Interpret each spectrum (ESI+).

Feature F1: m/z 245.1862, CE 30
mass_to_charge=86.097 | intensity=100 | assignment=C5H12N+ loss of C7H13NO3 / mass_to_charge=245.186 | intensity=6 | assignment=C12H25N2O3+ precursor / mass_to_charge=69.070 | intensity=5 | assignment=C5H9+ loss of C7H16N2O3 / mass_to_charge=132.102 | intensity=4 | assignment=C6H14NO2+ loss of C6H11NO / mass_to_charge=87.100 | intensity=3
mass_to_charge=221.998 | intensity=2 / mass_to_charge=107.024 | intensity=2 / mass_to_charge=123.136 | intensity=1
Assignment: [M+H]+ of C12H24N2O3; a weak lead is H-Leu-Ile-OH, CCC(C)C(NC(=O)C(N)CC(C)C)C(=O)O or something close to it. Retention 313 s.
Possible structures for C12H24N2O3 [M+H]+ (probability): Isoleucylisoleucine, CCC(C)C(N)C(=O)NC(C(=O)O)C(C)CC 0.06; Leucylleucine, CC(C)CC(N)C(=O)NC(CC(C)C)C(=O)O 0.05; H-Leu-Ile-OH, CCC(C)C(NC(=O)C(N)CC(C)C)C(=O)O 0.05; H-Ile-Leu-OH, CCC(C)C(N)C(=O)NC(CC(C)C)C(=O)O 0.04; not listed 0.80

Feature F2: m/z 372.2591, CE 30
mass_to_charge=327.202 | intensity=100 | assignment=C14H31O8+ loss of C2H7N / mass_to_charge=103.039 | intensity=93 | assignment=C4H7O3+ / mass_to_charge=89.060 | intensity=69 | assignment=C4H9O2+ / mass_to_charge=133.086 | intensity=49 / mass_to_charge=372.262 | intensity=34 | assignment=C16H38NO8+ precursor
mass_to_charge=91.057 | intensity=34 / mass_to_charge=147.065 | intensity=26 | assignment=C6H11O4+ / mass_to_charge=356.070 | intensity=22 / mass_to_charge=73.047 | intensity=15 / mass_to_charge=286.010 | intensity=14
mass_to_charge=355.161 | intensity=14 / mass_to_charge=337.150 | intensity=13 / mass_to_charge=87.044 | intensity=11 | assignment=C4H7O2+ / mass_to_charge=70.066 | intensity=10
Assignment: Best ion formula, uncertain: C16H38NO8+. Retention 315 s.

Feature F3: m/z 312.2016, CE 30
mass_to_charge=120.081 | intensity=100 / mass_to_charge=103.039 | intensity=32 | assignment=C4H7O3+ / mass_to_charge=267.145 | intensity=21 | assignment=C11H23O7+ loss of C2H7N / mass_to_charge=176.107 | intensity=17 / mass_to_charge=86.097 | intensity=17
mass_to_charge=70.066 | intensity=11 / mass_to_charge=221.129 | intensity=10 / mass_to_charge=101.060 | intensity=10 | assignment=C5H9O2+ / mass_to_charge=175.119 | intensity=10 / mass_to_charge=121.084 | intensity=9
mass_to_charge=312.201 | intensity=8 | assignment=C13H30NO7+ precursor / mass_to_charge=249.123 | intensity=7 / mass_to_charge=187.144 | intensity=7 / mass_to_charge=116.071 | intensity=7
Assignment: The ion is C13H30NO7+. A better scan would help confirm this. The spectrum may be mixed. Retention 321 s.

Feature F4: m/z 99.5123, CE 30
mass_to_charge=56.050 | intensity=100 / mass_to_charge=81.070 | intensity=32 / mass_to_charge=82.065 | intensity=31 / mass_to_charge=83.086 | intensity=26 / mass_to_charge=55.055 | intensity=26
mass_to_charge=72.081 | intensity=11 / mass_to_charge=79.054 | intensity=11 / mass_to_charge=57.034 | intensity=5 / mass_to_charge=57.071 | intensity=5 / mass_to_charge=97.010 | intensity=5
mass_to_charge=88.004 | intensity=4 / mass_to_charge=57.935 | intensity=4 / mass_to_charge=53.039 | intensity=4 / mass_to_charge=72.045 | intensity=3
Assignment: Not annotated. The spectrum may be mixed. Retention 321 s.

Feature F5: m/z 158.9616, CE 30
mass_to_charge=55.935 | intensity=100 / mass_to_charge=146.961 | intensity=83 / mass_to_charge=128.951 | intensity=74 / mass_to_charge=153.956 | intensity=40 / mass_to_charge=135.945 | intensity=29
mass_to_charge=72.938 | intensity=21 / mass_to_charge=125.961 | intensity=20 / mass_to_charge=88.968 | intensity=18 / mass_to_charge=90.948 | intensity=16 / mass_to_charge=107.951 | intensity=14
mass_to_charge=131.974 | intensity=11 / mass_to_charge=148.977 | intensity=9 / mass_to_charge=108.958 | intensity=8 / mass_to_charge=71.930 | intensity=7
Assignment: Likely inorganic or metal-containing ion. Retention 322 s.

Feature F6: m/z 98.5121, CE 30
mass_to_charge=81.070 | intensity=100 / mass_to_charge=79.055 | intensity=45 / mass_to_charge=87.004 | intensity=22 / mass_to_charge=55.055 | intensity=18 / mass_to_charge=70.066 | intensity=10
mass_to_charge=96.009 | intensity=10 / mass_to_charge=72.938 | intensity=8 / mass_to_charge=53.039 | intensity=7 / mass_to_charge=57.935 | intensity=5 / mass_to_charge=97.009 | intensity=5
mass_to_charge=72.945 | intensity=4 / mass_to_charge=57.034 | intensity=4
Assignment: Unknown. Retention 322 s.

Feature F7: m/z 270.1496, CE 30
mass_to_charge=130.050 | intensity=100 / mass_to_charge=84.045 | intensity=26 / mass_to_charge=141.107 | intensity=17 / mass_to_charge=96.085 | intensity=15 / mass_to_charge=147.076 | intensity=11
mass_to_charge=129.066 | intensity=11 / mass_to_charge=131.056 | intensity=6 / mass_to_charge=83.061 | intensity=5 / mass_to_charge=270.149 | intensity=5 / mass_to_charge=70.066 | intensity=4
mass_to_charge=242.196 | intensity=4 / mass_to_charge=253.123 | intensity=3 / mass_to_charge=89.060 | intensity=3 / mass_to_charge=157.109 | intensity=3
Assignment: Losses from the precursor: C5H7NO3 to 141.107. Fragments with one fitting formula: 84.045 C4H6NO+, 83.061 C4H7N2+. Possible markers: 84.045 (glutamate or glutamine fragment). Retention 323 s.

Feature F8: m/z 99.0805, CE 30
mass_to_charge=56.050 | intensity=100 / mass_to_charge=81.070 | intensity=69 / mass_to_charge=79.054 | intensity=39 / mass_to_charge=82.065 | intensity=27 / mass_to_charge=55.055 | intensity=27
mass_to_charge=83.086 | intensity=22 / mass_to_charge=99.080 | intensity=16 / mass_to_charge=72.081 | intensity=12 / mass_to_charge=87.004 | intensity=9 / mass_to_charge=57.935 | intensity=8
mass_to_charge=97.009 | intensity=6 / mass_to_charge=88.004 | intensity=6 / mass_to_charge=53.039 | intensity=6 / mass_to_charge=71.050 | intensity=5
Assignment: Ion C6H11O+, likely [M+H]+ of C6H10O; structure open. The spectrum may be mixed. Retention 324 s.

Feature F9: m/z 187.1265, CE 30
mass_to_charge=88.022 | intensity=100 | assignment=C3H6NS+ loss of C6H13N / mass_to_charge=187.126 | intensity=48 | assignment=C9H19N2S+ precursor / mass_to_charge=83.086 | intensity=25 | assignment=C6H11+ loss of C3H8N2S / mass_to_charge=55.935 | intensity=10 / mass_to_charge=101.060 | intensity=9
mass_to_charge=181.951 | intensity=8 / mass_to_charge=163.940 | intensity=7 / mass_to_charge=128.951 | intensity=7 / mass_to_charge=123.945 | intensity=6 / mass_to_charge=105.935 | intensity=6
mass_to_charge=146.961 | intensity=5 / mass_to_charge=142.069 | intensity=5 | assignment=C7H12NS+ loss of C2H7N / mass_to_charge=105.048 | intensity=4 | assignment=C3H9N2S+ loss of C6H10 / mass_to_charge=55.055 | intensity=4 | assignment=C4H7+ loss of C5H12N2S
Assignment: [M+H]+ of C9H18N2S; a weak lead is 3-cyclohexyl-1,1-dimethylthiourea, CN(C)C(=S)NC1CCCCC1 or something close to it. Retention 326 s.
Possible structures for C9H18N2S [M+H]+ (probability): 3-cyclohexyl-1,1-dimethylthiourea, CN(C)C(=S)NC1CCCCC1 0.47; not listed 0.53

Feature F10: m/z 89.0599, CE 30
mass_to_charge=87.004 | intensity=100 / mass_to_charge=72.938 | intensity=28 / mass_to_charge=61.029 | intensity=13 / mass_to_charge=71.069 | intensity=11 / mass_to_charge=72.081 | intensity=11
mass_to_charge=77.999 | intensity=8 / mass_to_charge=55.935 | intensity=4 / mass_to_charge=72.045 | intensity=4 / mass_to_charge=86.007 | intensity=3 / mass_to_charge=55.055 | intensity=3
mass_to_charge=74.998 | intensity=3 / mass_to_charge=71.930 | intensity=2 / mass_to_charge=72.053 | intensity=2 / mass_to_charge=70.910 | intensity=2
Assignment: The ion is C4H9O2+. A better scan would help confirm this. Some main peaks are unassigned, so the spectrum may be mixed. The spectrum may be mixed. Retention 327 s.

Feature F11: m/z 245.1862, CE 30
mass_to_charge=86.097 | intensity=100 | assignment=C5H12N+ loss of C7H13NO3 / mass_to_charge=245.187 | intensity=5 | assignment=C12H25N2O3+ precursor / mass_to_charge=132.102 | intensity=4 | assignment=C6H14NO2+ loss of C6H11NO / mass_to_charge=199.181 | intensity=3 / mass_to_charge=107.049 | intensity=3
mass_to_charge=227.085 | intensity=3 / mass_to_charge=87.100 | intensity=2 / mass_to_charge=180.942 | intensity=1 / mass_to_charge=99.964 | intensity=1
Assignment: [M+H]+ of C12H24N2O3; a weak lead is H-Leu-Ile-OH, CCC(C)C(NC(=O)C(N)CC(C)C)C(=O)O or something close to it. Retention 329 s.
Possible structures for C12H24N2O3 [M+H]+ (probability): Isoleucylisoleucine, CCC(C)C(N)C(=O)NC(C(=O)O)C(C)CC 0.06; Leucylleucine, CC(C)CC(N)C(=O)NC(CC(C)C)C(=O)O 0.05; H-Leu-Ile-OH, CCC(C)C(NC(=O)C(N)CC(C)C)C(=O)O 0.05; H-Ile-Leu-OH, CCC(C)C(N)C(=O)NC(CC(C)C)C(=O)O 0.04; not listed 0.80

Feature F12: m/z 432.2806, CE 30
mass_to_charge=87.044 | intensity=100 | assignment=C4H7O2+ / mass_to_charge=89.060 | intensity=62 | assignment=C4H9O2+ / mass_to_charge=432.281 | intensity=54 | assignment=C18H42NO10+ precursor / mass_to_charge=351.202 | intensity=49 | assignment=C16H31O8+ loss of C2H11NO2 / mass_to_charge=133.086 | intensity=36
mass_to_charge=131.070 | intensity=25 | assignment=C6H11O3+ / mass_to_charge=72.081 | intensity=24 / mass_to_charge=175.096 | intensity=20 | assignment=C8H15O4+ / mass_to_charge=415.253 | intensity=20 | assignment=C18H39O10+ loss of NH3 / mass_to_charge=414.272 | intensity=13 | assignment=C18H40NO9+ loss of H2O
mass_to_charge=113.059 | intensity=11 | assignment=C6H9O2+ / mass_to_charge=177.112 | intensity=10 | assignment=C8H17O4+ / mass_to_charge=73.029 | intensity=9 | assignment=C3H5O2+ / mass_to_charge=70.066 | intensity=9
Assignment: Best ion formula, uncertain: C18H42NO10+. Retention 330 s.

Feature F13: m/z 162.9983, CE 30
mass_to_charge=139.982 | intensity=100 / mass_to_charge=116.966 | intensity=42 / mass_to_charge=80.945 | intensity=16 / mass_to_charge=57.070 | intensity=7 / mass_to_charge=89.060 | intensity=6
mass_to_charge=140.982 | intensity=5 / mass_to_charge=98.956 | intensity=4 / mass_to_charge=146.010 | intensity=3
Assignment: Likely inorganic or metal-containing ion. The spectrum may be mixed. Retention 332 s.

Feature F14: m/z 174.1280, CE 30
mass_to_charge=174.128 | intensity=100 | assignment=C12H16N+ precursor / mass_to_charge=132.081 | intensity=23 | assignment=C9H10N+ loss of C3H6 / mass_to_charge=159.104 | intensity=7 | assignment=C11H13N+• / mass_to_charge=156.102 | intensity=7 / mass_to_charge=118.065 | intensity=5 | assignment=C8H8N+ loss of C4H8
mass_to_charge=87.044 | intensity=3 / mass_to_charge=86.096 | intensity=3 | assignment=C5H12N+ loss of C7H4 / mass_to_charge=144.081 | intensity=3 | assignment=C10H10N+ loss of C2H6 / mass_to_charge=151.938 | intensity=3 / mass_to_charge=130.032 | intensity=3
mass_to_charge=145.089 | intensity=3 | assignment=C10H11N+• / mass_to_charge=146.059 | intensity=2 / mass_to_charge=69.071 | intensity=2 | assignment=C5H9+ loss of C7H7N / mass_to_charge=106.065 | intensity=2 | assignment=C7H8N+ loss of C5H8
Assignment: [M+H]+ of C12H15N; probably 2,2,4-Trimethyl-1,2-dihydroquinoline, CC1=CC(C)(C)Nc2ccccc21 or a near isomer. Retention 334 s.
Possible structures for C12H15N [M+H]+ (probability): 2,2,4-Trimethyl-1,2-dihydroquinoline, CC1=CC(C)(C)Nc2ccccc21 0.39; not listed 0.61

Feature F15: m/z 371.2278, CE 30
mass_to_charge=89.060 | intensity=100 | assignment=C4H9O2+ / mass_to_charge=133.086 | intensity=51 / mass_to_charge=91.057 | intensity=31 / mass_to_charge=371.226 | intensity=25 | assignment=C16H35O9+ precursor / mass_to_charge=355.070 | intensity=19
mass_to_charge=177.113 | intensity=17 | assignment=C8H17O4+ loss of C8H18O5 / mass_to_charge=103.039 | intensity=17 | assignment=C4H7O3+ / mass_to_charge=285.010 | intensity=13 / mass_to_charge=147.065 | intensity=12 | assignment=C6H11O4+ / mass_to_charge=327.201 | intensity=12 | assignment=C14H31O8+ loss of C2H4O
mass_to_charge=129.055 | intensity=8 | assignment=C6H9O3+ / mass_to_charge=323.197 | intensity=7 / mass_to_charge=87.044 | intensity=7 | assignment=C4H7O2+ / mass_to_charge=73.047 | intensity=6
Assignment: [M+H]+ of C16H34O9, probably Octaethylene glycol, OCCOCCOCCOCCOCCOCCOCCOCCO. Retention 334 s.
Possible structures for C16H34O9 [M+H]+ (probability): Octaethylene glycol, OCCOCCOCCOCCOCCOCCOCCOCCO 0.84; not listed 0.16

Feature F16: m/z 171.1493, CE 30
mass_to_charge=171.149 | intensity=100 | assignment=C9H19N2O+ precursor / mass_to_charge=89.071 | intensity=77 | assignment=C3H9N2O+ loss of C6H10 / mass_to_charge=72.045 | intensity=67 | assignment=C3H6NO+ loss of C6H13N / mass_to_charge=83.086 | intensity=20 | assignment=C6H11+ loss of C3H8N2O / mass_to_charge=69.070 | intensity=15 | assignment=C5H9+ loss of C4H10N2O
mass_to_charge=148.977 | intensity=14 / mass_to_charge=55.055 | intensity=8 | assignment=C4H7+ loss of C5H12N2O / mass_to_charge=130.966 | intensity=6 / mass_to_charge=125.133 | intensity=5 / mass_to_charge=166.987 | intensity=3
mass_to_charge=125.961 | intensity=3 / mass_to_charge=107.085 | intensity=3 / mass_to_charge=107.951 | intensity=2 / mass_to_charge=59.050 | intensity=2
Assignment: Ion C9H19N2O+, likely [M+H]+ of C9H18N2O; structure open. Retention 336 s.
Possible structures for C9H18N2O [M+H]+ (probability): 3-Cyclohexyl-1,1-dimethylurea, CN(C)C(=O)NC1CCCCC1 0.27; not listed 0.73

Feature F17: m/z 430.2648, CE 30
mass_to_charge=430.265 | intensity=100 | assignment=C19H36N5O6+ precursor / mass_to_charge=385.208 | intensity=75 | assignment=C17H29N4O6+ loss of C2H7N / mass_to_charge=103.039 | intensity=57 | assignment=C4H7O3+ / mass_to_charge=89.060 | intensity=35 | assignment=C4H9O2+ / mass_to_charge=86.097 | intensity=29 | assignment=C5H12N+
mass_to_charge=87.044 | intensity=22 | assignment=C4H7O2+ / mass_to_charge=86.060 | intensity=21 | assignment=C4H8NO+ / mass_to_charge=162.185 | intensity=15 / mass_to_charge=367.197 | intensity=14 | assignment=C17H27N4O5+ loss of C2H9NO / mass_to_charge=133.086 | intensity=13
Assignment: Ion C19H36N5O6+, likely [M+H]+ of C19H35N5O6; structure open. A better scan would help confirm this. Retention 337 s.

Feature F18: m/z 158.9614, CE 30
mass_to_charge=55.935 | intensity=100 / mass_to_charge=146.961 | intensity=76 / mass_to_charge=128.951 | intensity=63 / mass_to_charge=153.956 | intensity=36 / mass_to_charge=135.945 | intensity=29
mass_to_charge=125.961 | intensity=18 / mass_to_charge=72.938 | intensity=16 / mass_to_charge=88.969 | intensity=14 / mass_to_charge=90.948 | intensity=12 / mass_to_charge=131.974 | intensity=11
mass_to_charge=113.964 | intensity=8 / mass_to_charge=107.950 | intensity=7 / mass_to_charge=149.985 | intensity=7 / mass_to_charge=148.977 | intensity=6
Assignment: Likely inorganic or metal-containing ion. Retention 337 s.

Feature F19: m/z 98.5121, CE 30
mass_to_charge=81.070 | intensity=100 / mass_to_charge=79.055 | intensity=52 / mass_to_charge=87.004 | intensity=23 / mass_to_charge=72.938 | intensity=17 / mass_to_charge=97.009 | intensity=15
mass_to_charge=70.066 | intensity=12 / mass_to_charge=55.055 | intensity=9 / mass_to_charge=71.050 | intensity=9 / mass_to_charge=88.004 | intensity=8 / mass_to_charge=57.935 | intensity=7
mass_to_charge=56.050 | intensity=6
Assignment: No annotation. Retention 338 s.

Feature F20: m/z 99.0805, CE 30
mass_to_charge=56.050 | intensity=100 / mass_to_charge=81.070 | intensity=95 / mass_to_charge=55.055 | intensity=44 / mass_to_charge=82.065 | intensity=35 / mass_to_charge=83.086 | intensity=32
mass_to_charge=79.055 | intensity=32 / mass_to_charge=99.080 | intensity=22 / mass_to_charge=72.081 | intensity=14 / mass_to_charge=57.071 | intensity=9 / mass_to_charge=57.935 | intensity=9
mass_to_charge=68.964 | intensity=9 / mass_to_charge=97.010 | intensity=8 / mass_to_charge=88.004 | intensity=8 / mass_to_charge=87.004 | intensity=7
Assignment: Ion C6H11O+, likely [M+H]+ of C6H10O; structure open. The spectrum may be mixed. Retention 340 s.

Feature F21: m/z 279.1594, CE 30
mass_to_charge=149.023 | intensity=100 | assignment=C8H5O3+ loss of C8H18O / mass_to_charge=57.070 | intensity=14 | assignment=C4H9+ / mass_to_charge=87.044 | intensity=7 | assignment=C4H7O2+ loss of C12H16O2 / mass_to_charge=89.060 | intensity=7 / mass_to_charge=59.050 | intensity=5 | assignment=C3H7O+
mass_to_charge=86.097 | intensity=5 / mass_to_charge=120.081 | intensity=4 / mass_to_charge=103.039 | intensity=4 / mass_to_charge=84.081 | intensity=3 / mass_to_charge=133.086 | intensity=3
mass_to_charge=273.978 | intensity=3 / mass_to_charge=150.027 | intensity=3 / mass_to_charge=136.016 | intensity=3 / mass_to_charge=122.854 | intensity=2
Assignment: Ion C16H23O4+, likely [M+H]+ of C16H22O4; structure open. Retention 341 s.
Possible structures for C16H22O4 [M+H]+ (probability): Dibutyl phthalate, CCCCOC(=O)c1ccccc1C(=O)OCCCC 0.30; Diisobutyl phthalate, CC(C)COC(=O)c1ccccc1C(=O)OCC(C)C 0.07; not listed 0.63

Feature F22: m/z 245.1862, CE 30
mass_to_charge=86.097 | intensity=100 | assignment=C5H12N+ loss of C7H13NO3 / mass_to_charge=245.186 | intensity=5 | assignment=C12H25N2O3+ precursor / mass_to_charge=69.071 | intensity=4 | assignment=C5H9+ loss of C7H16N2O3 / mass_to_charge=132.102 | intensity=2 / mass_to_charge=87.100 | intensity=2
mass_to_charge=157.077 | intensity=2 / mass_to_charge=70.066 | intensity=1 / mass_to_charge=227.085 | intensity=1 / mass_to_charge=120.081 | intensity=1
Assignment: [M+H]+ of C12H24N2O3; a weak lead is H-Leu-Ile-OH, CCC(C)C(NC(=O)C(N)CC(C)C)C(=O)O or something close to it. Likely class: Carboxylic acids and derivatives. Retention 345 s.
Possible structures for C12H24N2O3 [M+H]+ (probability): Isoleucylisoleucine, CCC(C)C(N)C(=O)NC(C(=O)O)C(C)CC 0.06; Leucylleucine, CC(C)CC(N)C(=O)NC(CC(C)C)C(=O)O 0.05; H-Leu-Ile-OH, CCC(C)C(NC(=O)C(N)CC(C)C)C(=O)O 0.05; H-Ile-Leu-OH, CCC(C)C(N)C(=O)NC(CC(C)C)C(=O)O 0.04; not listed 0.80

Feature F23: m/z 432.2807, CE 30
mass_to_charge=89.060 | intensity=100 | assignment=C4H9O2+ / mass_to_charge=133.086 | intensity=56 / mass_to_charge=415.254 | intensity=55 | assignment=C18H39O10+ loss of NH3 / mass_to_charge=177.112 | intensity=16 | assignment=C8H17O4+ / mass_to_charge=371.228 | intensity=13 | assignment=C16H35O9+ loss of C2H7NO
mass_to_charge=432.280 | intensity=12 | assignment=C18H42NO10+ precursor / mass_to_charge=68.046 | intensity=9 / mass_to_charge=87.044 | intensity=7 | assignment=C4H7O2+ / mass_to_charge=327.201 | intensity=4 / mass_to_charge=130.086 | intensity=4
mass_to_charge=86.097 | intensity=3 / mass_to_charge=221.139 | intensity=3 / mass_to_charge=416.257 | intensity=3 / mass_to_charge=107.071 | intensity=3
Assignment: [M+NH4]+ of C18H38O10, probably Nonaethylene glycol, OCCOCCOCCOCCOCCOCCOCCOCCOCCO. Likely class: Organooxygen compounds. Retention 346 s.
Possible structures for C18H38O10 [M+NH4]+ (probability): Nonaethylene glycol, OCCOCCOCCOCCOCCOCCOCCOCCOCCO 0.87; not listed 0.13

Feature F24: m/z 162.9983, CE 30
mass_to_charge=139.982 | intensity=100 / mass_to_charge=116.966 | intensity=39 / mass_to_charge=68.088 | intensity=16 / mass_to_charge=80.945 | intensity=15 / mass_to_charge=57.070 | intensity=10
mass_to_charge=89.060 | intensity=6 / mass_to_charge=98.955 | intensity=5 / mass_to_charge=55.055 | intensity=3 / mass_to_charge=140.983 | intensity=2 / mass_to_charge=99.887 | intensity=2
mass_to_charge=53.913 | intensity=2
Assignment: Likely inorganic or metal-containing ion. The spectrum may be mixed. Retention 348 s.

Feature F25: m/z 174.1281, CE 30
mass_to_charge=174.128 | intensity=100 | assignment=C12H16N+ precursor / mass_to_charge=132.081 | intensity=19 | assignment=C9H10N+ loss of C3H6 / mass_to_charge=156.102 | intensity=5 / mass_to_charge=159.104 | intensity=4 | assignment=C11H13N+• / mass_to_charge=87.044 | intensity=4
mass_to_charge=145.089 | intensity=3 | assignment=C10H11N+• / mass_to_charge=118.065 | intensity=3 | assignment=C8H8N+ loss of C4H8 / mass_to_charge=146.060 | intensity=2 / mass_to_charge=144.080 | intensity=2 | assignment=C10H10N+ loss of C2H6 / mass_to_charge=146.096 | intensity=2 | assignment=C10H12N+ loss of C2H4
mass_to_charge=158.097 | intensity=2 | assignment=C11H12N+ loss of CH4 / mass_to_charge=59.050 | intensity=2 / mass_to_charge=166.883 | intensity=2 / mass_to_charge=131.073 | intensity=2
Assignment: [M+H]+ of C12H15N; best candidate, uncertain: 2,2,4-Trimethyl-1,2-dihydroquinoline, CC1=CC(C)(C)Nc2ccccc21. Retention 349 s.
Possible structures for C12H15N [M+H]+ (probability): 2,2,4-Trimethyl-1,2-dihydroquinoline, CC1=CC(C)(C)Nc2ccccc21 0.56; 3-(2-methylpropyl)-1H-indole, CC(C)Cc1c[nH]c2ccccc12 0.07; 3-butyl-1H-indole, CCCCc1c[nH]c2ccccc12 0.04; not listed 0.33

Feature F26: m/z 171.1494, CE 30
mass_to_charge=89.071 | intensity=100 | assignment=C3H9N2O+ loss of C6H10 / mass_to_charge=171.149 | intensity=100 | assignment=C9H19N2O+ precursor / mass_to_charge=72.045 | intensity=69 | assignment=C3H6NO+ loss of C6H13N / mass_to_charge=83.086 | intensity=24 | assignment=C6H11+ loss of C3H8N2O / mass_to_charge=148.977 | intensity=13
mass_to_charge=69.070 | intensity=13 | assignment=C5H9+ loss of C4H10N2O / mass_to_charge=55.055 | intensity=7 | assignment=C4H7+ loss of C5H12N2O / mass_to_charge=130.966 | intensity=5 / mass_to_charge=125.961 | intensity=5 / mass_to_charge=125.132 | intensity=4
mass_to_charge=89.940 | intensity=3 / mass_to_charge=57.070 | intensity=2 / mass_to_charge=111.080 | intensity=2 / mass_to_charge=166.988 | intensity=2
Assignment: Ion C9H19N2O+, likely [M+H]+ of C9H18N2O; structure open. Retention 352 s.
Possible structures for C9H18N2O [M+H]+ (probability): 3-Cyclohexyl-1,1-dimethylurea, CN(C)C(=O)NC1CCCCC1 0.28; not listed 0.72

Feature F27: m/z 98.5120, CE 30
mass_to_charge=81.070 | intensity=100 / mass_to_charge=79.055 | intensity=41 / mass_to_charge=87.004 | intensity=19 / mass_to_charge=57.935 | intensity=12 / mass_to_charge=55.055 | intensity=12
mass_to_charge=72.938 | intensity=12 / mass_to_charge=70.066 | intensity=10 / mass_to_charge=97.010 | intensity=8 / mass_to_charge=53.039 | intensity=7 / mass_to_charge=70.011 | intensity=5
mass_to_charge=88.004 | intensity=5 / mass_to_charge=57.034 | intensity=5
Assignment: No annotation. Retention 354 s.

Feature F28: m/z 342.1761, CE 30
mass_to_charge=224.024 | intensity=100 / mass_to_charge=73.029 | intensity=70 | assignment=C3H5O2+ / mass_to_charge=117.055 | intensity=46 | assignment=C5H9O3+ / mass_to_charge=103.039 | intensity=43 | assignment=C4H7O3+ / mass_to_charge=307.139 | intensity=34 | assignment=C13H23O8+ loss of H2O + NH3
mass_to_charge=120.066 | intensity=23 / mass_to_charge=198.044 | intensity=21 / mass_to_charge=59.050 | intensity=13 | assignment=C3H7O+ / mass_to_charge=342.176 | intensity=11 | assignment=C13H28NO9+ precursor / mass_to_charge=89.060 | intensity=11 | assignment=C4H9O2+
mass_to_charge=87.044 | intensity=9 | assignment=C4H7O2+ / mass_to_charge=325.149 | intensity=9 | assignment=C13H25O9+ loss of NH3 / mass_to_charge=133.086 | intensity=9 / mass_to_charge=279.145 | intensity=8 | assignment=C12H23O7+ loss of CH5NO2
Assignment: The ion is C13H28NO9+. A better scan would help confirm this. Retention 355 s.

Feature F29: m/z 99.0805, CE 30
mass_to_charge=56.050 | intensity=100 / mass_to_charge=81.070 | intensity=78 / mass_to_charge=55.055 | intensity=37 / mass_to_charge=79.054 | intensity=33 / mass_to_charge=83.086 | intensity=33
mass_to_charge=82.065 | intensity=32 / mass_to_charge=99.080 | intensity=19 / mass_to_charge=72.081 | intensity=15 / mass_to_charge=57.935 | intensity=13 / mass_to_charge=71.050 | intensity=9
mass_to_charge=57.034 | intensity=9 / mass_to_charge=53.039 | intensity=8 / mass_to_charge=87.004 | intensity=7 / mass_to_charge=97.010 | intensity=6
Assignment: Ion C6H11O+, likely [M+H]+ of C6H10O; structure open. The spectrum may be mixed. Retention 355 s.

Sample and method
Instrument: Thermo Scientific Q Exactive Plus
